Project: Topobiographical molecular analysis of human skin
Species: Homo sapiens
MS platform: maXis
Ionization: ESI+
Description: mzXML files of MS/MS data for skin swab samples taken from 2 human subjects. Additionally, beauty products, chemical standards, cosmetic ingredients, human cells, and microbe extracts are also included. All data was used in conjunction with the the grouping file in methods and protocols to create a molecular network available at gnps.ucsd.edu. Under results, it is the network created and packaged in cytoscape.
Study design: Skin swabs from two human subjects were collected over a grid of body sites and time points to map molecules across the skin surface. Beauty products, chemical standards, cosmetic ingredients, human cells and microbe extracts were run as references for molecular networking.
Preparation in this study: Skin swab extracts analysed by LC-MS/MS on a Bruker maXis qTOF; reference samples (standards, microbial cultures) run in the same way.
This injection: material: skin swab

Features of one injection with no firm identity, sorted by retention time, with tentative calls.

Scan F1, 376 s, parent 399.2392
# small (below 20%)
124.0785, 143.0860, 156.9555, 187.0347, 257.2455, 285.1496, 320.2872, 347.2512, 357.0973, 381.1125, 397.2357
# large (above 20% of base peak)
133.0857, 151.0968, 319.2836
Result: [M+H]+ of C18H38O7S; a weak lead is 2-[2-(2-dodecoxyethoxy)ethoxy]ethyl hydrogen sulfate, CCCCCCCCCCCCOCCOCCOCCOS(=O)(=O)O or something close to it. Likely class: Organic sulfuric acids and derivatives. Estimated probability 0.53.
Chance of each structure for C18H38O7S [M+H]+: 2-[2-(2-dodecoxyethoxy)ethoxy]ethyl hydrogen sulfate, CCCCCCCCCCCCOCCOCCOCCOS(=O)(=O)O, p=0.53; something else, p=0.47
Annotated peaks: 133.0857 C6H13O3+; 143.0860 C11H11+; 151.0968 C6H15O4+; 257.2455 C16H33O2+; 285.1496 C15H25O3S+; 319.2836 C18H39O4+

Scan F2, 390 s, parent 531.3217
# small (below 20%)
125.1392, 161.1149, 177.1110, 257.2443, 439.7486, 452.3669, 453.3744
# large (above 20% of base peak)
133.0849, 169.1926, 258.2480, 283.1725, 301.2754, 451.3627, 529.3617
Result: [M+H]+ of C24H50O10S; a weak lead is CCCCCCCCCCCCOCCOCCOCCOCCOCCOCCOS(=O)(=O)O or something close to it. Likely class: Organic sulfuric acids and derivatives. This scan alone may not settle the call. Estimated probability 0.57.
Chance of each structure for C24H50O10S [M+H]+: CCCCCCCCCCCCOCCOCCOCCOCCOCCOCCOS(=O)(=O)O, p=0.57; something else, p=0.43
Annotated peaks: 133.0849 C6H13O3+; 161.1149 C8H17O3+; 169.1926 C12H25+; 177.1110 C8H17O4+; 257.2443 C16H33O2+; 301.2754 C18H37O3+; 451.3627 C24H51O7+

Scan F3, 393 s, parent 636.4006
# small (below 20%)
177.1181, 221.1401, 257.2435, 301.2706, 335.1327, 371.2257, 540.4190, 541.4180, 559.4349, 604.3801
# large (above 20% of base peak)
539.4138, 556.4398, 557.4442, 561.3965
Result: Ion formula probably C28H62NO12S+.

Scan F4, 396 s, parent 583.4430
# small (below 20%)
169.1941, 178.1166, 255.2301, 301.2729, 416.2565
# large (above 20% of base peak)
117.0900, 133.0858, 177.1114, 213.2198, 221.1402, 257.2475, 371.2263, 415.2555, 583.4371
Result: [M+H]+ of C30H62O10; probably Polidocanol, CCCCCCCCCCCCOCCOCCOCCOCCOCCOCCOCCOCCOCCO or a near isomer. This scan alone may not settle the call. Estimated probability 0.76.
Chance of each structure for C30H62O10 [M+H]+: Polidocanol, CCCCCCCCCCCCOCCOCCOCCOCCOCCOCCOCCOCCOCCO, p=0.40; something else, p=0.60
Annotated peaks: 117.0900 C6H13O2+; 133.0858 C6H13O3+; 169.1941 C12H25+; 177.1114 C8H17O4+; 213.2198 C14H29O+; 255.2301 C16H31O2+; 257.2475 C16H33O2+; 301.2729 C18H37O3+; 371.2263 C16H35O9+; 415.2555 C18H39O10+; 583.4371 C30H63O10+ (precursor)

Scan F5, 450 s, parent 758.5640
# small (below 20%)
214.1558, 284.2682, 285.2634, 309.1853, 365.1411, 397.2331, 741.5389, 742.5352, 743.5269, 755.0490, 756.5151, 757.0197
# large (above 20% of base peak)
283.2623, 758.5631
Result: [M+NH4]+ of C38H76O13; a weak lead is CCCCCCCCCCCCCCCC(=O)OCCOCCOCCOCCOCCOCCOCCOCCOCCOCCOCCO or something close to it. This scan alone may not settle the call. Estimated probability 0.57.
Chance of each structure for C38H76O13 [M+NH4]+: CCCCCCCCCCCCCCCC(=O)OCCOCCOCCOCCOCCOCCOCCOCCOCCOCCOCCO, p=0.57; something else, p=0.43
Annotated peaks: 214.1558 C15H20N+; 283.2623 C18H35O2+; 309.1853 C21H25O2+; 365.1411 C15H25O10+; 397.2331 C25H33O4+; 741.5389 C38H77O13+; 742.5352 C37H76NO13+; 758.5631 C38H80NO13+ (precursor)

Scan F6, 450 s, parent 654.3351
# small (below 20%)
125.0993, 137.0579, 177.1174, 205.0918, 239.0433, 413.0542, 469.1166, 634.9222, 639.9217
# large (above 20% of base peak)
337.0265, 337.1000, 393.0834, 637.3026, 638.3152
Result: Ion formula probably C33H54NO8P2+. The call may need more than this one scan. Estimated probability 0.56.
Chance of each structure for C33H50O8P2 [M+NH4]+: CC(C)(C)c1ccc(OP2(=O)OCC3(CO2)COP(=O)(Oc2ccc(C(C)(C)C)cc2C(C)(C)C)OC3)c(C(C)(C)C)c1, p=0.30; something else, p=0.70
Annotated peaks: 137.0579 C8H9O2+; 393.0834 C15H23O8P2+; 413.0542 C17H19O8P2+; 469.1166 C21H27O8P2+; 637.3026 C33H51O8P2+

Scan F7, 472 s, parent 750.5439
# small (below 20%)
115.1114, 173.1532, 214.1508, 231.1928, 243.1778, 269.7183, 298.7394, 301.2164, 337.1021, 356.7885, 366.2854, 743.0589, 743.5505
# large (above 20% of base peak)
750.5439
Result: Ion formula probably C43H77NO7P+. Estimated probability 0.58.
Annotated peaks: 115.1114 C7H15O+; 173.1532 C10H21O2+; 231.1928 C13H27O3+; 301.2164 C20H29O2+; 750.5439 C43H77NO7P+ (precursor)
